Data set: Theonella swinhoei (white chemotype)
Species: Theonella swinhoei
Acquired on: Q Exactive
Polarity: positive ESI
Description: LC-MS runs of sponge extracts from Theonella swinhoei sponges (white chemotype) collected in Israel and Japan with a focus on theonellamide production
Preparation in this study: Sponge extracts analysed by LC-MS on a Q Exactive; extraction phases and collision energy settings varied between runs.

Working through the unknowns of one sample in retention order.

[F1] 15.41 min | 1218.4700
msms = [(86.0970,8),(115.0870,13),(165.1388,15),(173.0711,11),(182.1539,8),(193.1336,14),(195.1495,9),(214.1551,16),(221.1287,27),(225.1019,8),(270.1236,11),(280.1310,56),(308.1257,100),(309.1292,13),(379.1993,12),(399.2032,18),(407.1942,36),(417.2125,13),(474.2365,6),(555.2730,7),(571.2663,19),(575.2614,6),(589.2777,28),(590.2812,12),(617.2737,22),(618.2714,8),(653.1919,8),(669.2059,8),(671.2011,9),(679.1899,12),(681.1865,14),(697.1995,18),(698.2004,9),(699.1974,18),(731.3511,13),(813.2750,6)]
By mass alone: 165.1388 C10H17N2+, 115.0870 C5H11N2O+, 86.0970 C5H12N+.

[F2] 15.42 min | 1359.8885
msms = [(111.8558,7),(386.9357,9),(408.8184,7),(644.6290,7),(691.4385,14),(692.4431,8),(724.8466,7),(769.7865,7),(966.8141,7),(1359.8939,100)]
Ion formula probably C74H128NaO20+.

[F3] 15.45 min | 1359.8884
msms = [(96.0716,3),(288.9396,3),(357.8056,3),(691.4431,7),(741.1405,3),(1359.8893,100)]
Ion formula probably C74H128NaO20+.

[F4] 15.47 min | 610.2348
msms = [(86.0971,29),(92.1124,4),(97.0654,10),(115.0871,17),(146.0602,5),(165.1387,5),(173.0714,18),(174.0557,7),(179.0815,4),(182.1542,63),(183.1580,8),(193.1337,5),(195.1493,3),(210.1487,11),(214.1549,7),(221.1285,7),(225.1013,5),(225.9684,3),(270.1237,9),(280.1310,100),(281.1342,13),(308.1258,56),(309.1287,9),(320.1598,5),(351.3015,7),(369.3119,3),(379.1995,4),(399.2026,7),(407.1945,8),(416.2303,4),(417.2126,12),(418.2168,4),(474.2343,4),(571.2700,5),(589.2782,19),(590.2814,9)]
By mass alone: 165.1387 C10H17N2+, 115.0871 C5H11N2O+, 97.0654 C6H9O+, 86.0971 C5H12N+.

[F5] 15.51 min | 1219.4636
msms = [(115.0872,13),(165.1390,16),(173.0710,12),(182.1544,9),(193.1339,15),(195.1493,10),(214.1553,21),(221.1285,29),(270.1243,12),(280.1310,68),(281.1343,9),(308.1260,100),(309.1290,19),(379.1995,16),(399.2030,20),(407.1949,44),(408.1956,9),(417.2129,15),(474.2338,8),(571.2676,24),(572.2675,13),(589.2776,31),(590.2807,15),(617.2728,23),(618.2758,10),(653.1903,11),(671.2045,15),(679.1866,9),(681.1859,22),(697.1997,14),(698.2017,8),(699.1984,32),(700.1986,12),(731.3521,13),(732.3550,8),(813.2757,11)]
By mass alone: 165.1390 C10H17N2+, 115.0872 C5H11N2O+.

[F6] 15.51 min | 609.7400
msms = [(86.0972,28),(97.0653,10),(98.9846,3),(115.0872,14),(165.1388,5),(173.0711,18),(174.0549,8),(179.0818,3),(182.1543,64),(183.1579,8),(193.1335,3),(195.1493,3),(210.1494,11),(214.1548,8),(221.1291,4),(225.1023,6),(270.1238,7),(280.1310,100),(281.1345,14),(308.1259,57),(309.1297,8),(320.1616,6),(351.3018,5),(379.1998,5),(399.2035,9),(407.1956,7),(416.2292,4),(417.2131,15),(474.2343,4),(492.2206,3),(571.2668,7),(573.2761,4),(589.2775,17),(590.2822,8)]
By mass alone: 115.0872 C5H11N2O+, 97.0653 C6H9O+, 86.0972 C5H12N+.

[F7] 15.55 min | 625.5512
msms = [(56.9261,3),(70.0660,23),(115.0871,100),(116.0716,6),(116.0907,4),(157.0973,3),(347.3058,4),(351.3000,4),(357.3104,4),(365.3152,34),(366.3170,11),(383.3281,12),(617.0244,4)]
Likely formula C37H72N2O5 ([M+H]+, ion C37H73N2O5+). Likely class: Carboxylic acids and derivatives.
Peaks: 70.0660 = C4H8N+ | 115.0871 = C5H11N2O+ | 116.0716 = C5H10NO2+ | 383.3281 = C22H43N2O3+
Possible structures for C37H72N2O5 [M+H]+ (probability): Ornithine-containing lipid, CC(C)CCCCCCCCCCCC(=O)OC(CCCCCCCCCCCC(C)C)CC(=O)NC(CCCN)C(=O)O (0.19) | CCCCCCCCCCCCCCC(CC(=O)NC(CCCN)C(=O)O)OC(=O)CCCCCCCCCCCC(C)C (in silico) (0.05) | not listed (0.76)

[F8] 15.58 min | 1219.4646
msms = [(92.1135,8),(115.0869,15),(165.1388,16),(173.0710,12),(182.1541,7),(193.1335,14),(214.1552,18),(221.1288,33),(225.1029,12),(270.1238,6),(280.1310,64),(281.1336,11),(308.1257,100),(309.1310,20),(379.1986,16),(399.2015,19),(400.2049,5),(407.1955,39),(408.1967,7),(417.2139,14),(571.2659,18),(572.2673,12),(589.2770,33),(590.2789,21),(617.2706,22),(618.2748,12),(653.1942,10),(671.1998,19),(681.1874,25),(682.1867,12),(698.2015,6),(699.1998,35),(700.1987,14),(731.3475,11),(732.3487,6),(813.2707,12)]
By mass alone: 165.1388 C10H17N2+, 115.0869 C5H11N2O+.

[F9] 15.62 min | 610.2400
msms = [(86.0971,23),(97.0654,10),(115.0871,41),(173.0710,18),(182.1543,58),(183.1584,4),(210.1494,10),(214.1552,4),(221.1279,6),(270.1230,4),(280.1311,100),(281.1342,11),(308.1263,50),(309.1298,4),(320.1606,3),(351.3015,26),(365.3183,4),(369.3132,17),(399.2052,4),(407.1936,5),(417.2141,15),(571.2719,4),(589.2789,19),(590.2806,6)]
By mass alone: 115.0871 C5H11N2O+, 97.0654 C6H9O+, 86.0971 C5H12N+.

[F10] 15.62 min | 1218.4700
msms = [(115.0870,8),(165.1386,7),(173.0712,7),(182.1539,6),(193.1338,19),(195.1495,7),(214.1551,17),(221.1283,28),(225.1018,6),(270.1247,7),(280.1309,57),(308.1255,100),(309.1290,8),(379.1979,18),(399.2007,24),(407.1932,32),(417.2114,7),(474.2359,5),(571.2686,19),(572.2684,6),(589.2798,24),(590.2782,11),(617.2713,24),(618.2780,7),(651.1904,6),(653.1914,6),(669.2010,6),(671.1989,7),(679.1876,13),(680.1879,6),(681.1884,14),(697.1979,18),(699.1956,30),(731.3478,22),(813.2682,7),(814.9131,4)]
By mass alone: 165.1386 C10H17N2+, 115.0870 C5H11N2O+.

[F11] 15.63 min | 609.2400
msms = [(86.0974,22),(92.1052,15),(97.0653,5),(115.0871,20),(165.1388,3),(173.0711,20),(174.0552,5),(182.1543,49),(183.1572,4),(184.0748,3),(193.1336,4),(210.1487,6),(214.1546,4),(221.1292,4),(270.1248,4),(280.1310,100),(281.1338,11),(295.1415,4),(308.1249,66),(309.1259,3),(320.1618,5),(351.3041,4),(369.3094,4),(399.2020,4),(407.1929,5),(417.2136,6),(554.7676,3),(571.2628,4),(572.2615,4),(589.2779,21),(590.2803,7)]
By mass alone: 115.0871 C5H11N2O+, 97.0653 C6H9O+, 86.0974 C5H12N+.

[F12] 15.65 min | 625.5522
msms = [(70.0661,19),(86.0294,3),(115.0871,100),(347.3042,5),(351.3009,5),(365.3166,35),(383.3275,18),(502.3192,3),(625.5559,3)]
Likely formula C37H72N2O5 ([M+H]+, ion C37H73N2O5+).
Peaks: 70.0661 = C4H8N+ | 115.0871 = C5H11N2O+ | 351.3009 = C21H39N2O2+ | 365.3166 = C22H41N2O2+ | 383.3275 = C22H43N2O3+ | 625.5559 = C37H73N2O5+ precursor
Possible structures for C37H72N2O5 [M+H]+ (probability): Ornithine-containing lipid, CC(C)CCCCCCCCCCCC(=O)OC(CCCCCCCCCCCC(C)C)CC(=O)NC(CCCN)C(=O)O (0.19) | CCCCCCCCCCCCCCC(CC(=O)NC(CCCN)C(=O)O)OC(=O)CCCCCCCCCCCC(C)C (in silico) (0.05) | not listed (0.76)

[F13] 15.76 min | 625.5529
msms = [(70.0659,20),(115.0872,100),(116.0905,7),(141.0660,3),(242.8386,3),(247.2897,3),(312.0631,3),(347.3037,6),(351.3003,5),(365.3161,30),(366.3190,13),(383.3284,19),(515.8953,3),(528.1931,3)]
Likely formula C37H72N2O5 ([M+H]+, ion C37H73N2O5+).
Peaks: 70.0659 = C4H8N+ | 115.0872 = C5H11N2O+ | 365.3161 = C22H41N2O2+ | 383.3284 = C22H43N2O3+
Possible structures for C37H72N2O5 [M+H]+ (probability): Ornithine-containing lipid, CC(C)CCCCCCCCCCCC(=O)OC(CCCCCCCCCCCC(C)C)CC(=O)NC(CCCN)C(=O)O (0.19) | CCCCCCCCCCCCCCC(CC(=O)NC(CCCN)C(=O)O)OC(=O)CCCCCCCCCCCC(C)C (in silico) (0.05) | not listed (0.76)

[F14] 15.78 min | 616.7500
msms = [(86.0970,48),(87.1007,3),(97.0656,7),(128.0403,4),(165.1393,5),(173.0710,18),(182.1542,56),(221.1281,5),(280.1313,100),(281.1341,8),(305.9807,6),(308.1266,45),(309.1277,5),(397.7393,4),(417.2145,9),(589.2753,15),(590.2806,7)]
By mass alone: 97.0656 C6H9O+, 86.0970 C5H12N+.

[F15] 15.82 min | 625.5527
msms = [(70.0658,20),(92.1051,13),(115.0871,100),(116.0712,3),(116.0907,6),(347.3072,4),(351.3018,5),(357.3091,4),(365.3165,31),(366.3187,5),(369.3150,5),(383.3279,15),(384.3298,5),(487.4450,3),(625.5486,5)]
Likely formula C37H72N2O5 ([M+H]+, ion C37H73N2O5+). Likely class: Carboxylic acids and derivatives.
Peaks: 70.0658 = C4H8N+ | 115.0871 = C5H11N2O+ | 351.3018 = C21H39N2O2+ | 365.3165 = C22H41N2O2+ | 383.3279 = C22H43N2O3+ | 625.5486 = C37H73N2O5+ precursor
Possible structures for C37H72N2O5 [M+H]+ (probability): Ornithine-containing lipid, CC(C)CCCCCCCCCCCC(=O)OC(CCCCCCCCCCCC(C)C)CC(=O)NC(CCCN)C(=O)O (0.19) | CCCCCCCCCCCCCCC(CC(=O)NC(CCCN)C(=O)O)OC(=O)CCCCCCCCCCCC(C)C (in silico) (0.05) | not listed (0.76)

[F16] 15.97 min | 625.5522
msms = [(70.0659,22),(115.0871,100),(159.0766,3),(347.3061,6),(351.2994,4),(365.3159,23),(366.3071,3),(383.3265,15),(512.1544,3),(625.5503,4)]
Likely formula C37H72N2O5 ([M+H]+, ion C37H73N2O5+).
Peaks: 70.0659 = C4H8N+ | 115.0871 = C5H11N2O+ | 625.5503 = C37H73N2O5+ precursor
Possible structures for C37H72N2O5 [M+H]+ (probability): Ornithine-containing lipid, CC(C)CCCCCCCCCCCC(=O)OC(CCCCCCCCCCCC(C)C)CC(=O)NC(CCCN)C(=O)O (0.19) | CCCCCCCCCCCCCCC(CC(=O)NC(CCCN)C(=O)O)OC(=O)CCCCCCCCCCCC(C)C (in silico) (0.05) | not listed (0.76)
